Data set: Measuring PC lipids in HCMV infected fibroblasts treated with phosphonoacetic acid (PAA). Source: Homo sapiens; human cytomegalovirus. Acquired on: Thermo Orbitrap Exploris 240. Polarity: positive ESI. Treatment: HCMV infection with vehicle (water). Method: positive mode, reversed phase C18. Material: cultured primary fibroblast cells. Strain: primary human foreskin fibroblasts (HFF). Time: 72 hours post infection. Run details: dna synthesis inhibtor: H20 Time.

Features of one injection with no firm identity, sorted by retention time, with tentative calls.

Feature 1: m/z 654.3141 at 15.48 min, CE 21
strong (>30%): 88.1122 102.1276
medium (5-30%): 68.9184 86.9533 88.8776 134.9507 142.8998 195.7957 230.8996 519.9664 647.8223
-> Unknown. The spectrum may be mixed.

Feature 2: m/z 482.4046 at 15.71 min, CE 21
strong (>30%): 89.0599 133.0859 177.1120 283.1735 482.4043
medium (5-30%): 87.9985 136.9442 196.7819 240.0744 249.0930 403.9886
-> Tentative composition C25H56NO7+. The call may need more than this one scan. The spectrum may be mixed.

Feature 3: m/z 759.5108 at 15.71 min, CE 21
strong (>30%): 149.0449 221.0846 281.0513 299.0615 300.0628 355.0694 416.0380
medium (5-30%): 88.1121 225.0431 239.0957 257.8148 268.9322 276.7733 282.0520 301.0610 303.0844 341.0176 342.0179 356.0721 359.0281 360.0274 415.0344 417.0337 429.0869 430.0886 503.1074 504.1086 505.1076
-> No annotation.

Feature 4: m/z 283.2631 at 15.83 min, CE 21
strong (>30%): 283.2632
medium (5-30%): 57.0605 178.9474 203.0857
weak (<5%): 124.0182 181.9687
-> Tentative composition C18H35O2+.

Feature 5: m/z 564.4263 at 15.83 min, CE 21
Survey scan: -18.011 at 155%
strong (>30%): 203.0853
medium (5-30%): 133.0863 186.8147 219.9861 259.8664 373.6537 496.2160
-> Formula candidates: C33H58NO6+ 0.25.

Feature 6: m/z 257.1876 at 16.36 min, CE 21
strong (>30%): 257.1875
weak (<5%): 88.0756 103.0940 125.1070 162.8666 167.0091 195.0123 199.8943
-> Not annotated. The spectrum may be mixed.

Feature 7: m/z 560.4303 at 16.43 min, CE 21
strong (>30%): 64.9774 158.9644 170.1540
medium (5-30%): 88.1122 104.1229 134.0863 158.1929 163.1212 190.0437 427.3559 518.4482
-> No confident match or formula.

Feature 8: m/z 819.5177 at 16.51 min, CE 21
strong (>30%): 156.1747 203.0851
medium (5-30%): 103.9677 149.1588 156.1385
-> No annotation.
